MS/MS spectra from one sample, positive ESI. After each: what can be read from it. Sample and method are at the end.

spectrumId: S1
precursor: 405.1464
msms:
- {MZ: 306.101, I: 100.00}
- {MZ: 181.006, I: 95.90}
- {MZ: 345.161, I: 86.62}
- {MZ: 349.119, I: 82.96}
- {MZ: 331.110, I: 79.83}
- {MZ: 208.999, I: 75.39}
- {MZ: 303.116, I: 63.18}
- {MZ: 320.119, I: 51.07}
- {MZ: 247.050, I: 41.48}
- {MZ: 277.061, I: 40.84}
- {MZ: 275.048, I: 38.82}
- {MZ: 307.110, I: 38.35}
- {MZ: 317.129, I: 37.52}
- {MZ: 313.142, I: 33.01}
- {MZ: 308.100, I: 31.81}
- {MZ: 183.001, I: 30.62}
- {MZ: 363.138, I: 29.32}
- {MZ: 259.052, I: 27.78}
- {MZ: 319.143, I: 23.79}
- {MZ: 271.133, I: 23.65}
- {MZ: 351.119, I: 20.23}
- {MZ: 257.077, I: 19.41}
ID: No confident match or formula. tR 5.7 min.

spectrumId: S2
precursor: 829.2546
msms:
- {MZ: 415.130, I: 100.00}
- {MZ: 419.186, I: 33.08, ion: "C26H27O5+"}
- {MZ: 417.130, I: 28.42, ion: "C19H26ClO8+"}
- {MZ: 416.135, I: 24.07}
- {MZ: 269.153, I: 13.83, ion: "C18H21O2+"}
- {MZ: 297.148, I: 8.75, ion: "C19H21O3+"}
- {MZ: 345.125, I: 8.41}
- {MZ: 105.033, I: 7.03, ion: "C7H5O+"}
- {MZ: 373.120, I: 6.86}
- {MZ: 418.132, I: 5.76}
- {MZ: 420.189, I: 4.92}
- {MZ: 413.115, I: 3.52}
- {MZ: 427.130, I: 3.35}
- {MZ: 413.178, I: 2.94}
- {MZ: 387.137, I: 2.75}
- {MZ: 347.123, I: 2.48}
- {MZ: 415.191, I: 2.32}
- {MZ: 465.189, I: 2.25}
- {MZ: 375.117, I: 2.12}
- {MZ: 394.098, I: 2.09}
- {MZ: 123.042, I: 2.08}
- {MZ: 425.212, I: 1.93}
ID: Best ion formula, uncertain: C46H47Cl2O10+. This ion alone may not settle the call. tR 5.7 min.

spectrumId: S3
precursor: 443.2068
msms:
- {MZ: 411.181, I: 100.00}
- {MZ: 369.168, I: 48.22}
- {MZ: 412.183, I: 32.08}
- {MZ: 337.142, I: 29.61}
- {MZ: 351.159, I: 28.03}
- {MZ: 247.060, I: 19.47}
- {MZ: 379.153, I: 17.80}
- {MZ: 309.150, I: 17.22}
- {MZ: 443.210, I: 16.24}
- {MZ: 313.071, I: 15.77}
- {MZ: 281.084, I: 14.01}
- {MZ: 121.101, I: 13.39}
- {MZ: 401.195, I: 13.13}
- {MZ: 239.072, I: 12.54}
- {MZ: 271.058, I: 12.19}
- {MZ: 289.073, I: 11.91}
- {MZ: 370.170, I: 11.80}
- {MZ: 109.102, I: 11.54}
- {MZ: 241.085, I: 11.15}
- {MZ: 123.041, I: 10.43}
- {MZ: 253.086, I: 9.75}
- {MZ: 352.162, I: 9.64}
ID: Best ion formula, uncertain: C25H31O7+. tR 5.7 min.

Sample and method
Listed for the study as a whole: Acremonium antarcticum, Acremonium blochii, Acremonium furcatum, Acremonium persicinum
Instrument: impact HD
Preparation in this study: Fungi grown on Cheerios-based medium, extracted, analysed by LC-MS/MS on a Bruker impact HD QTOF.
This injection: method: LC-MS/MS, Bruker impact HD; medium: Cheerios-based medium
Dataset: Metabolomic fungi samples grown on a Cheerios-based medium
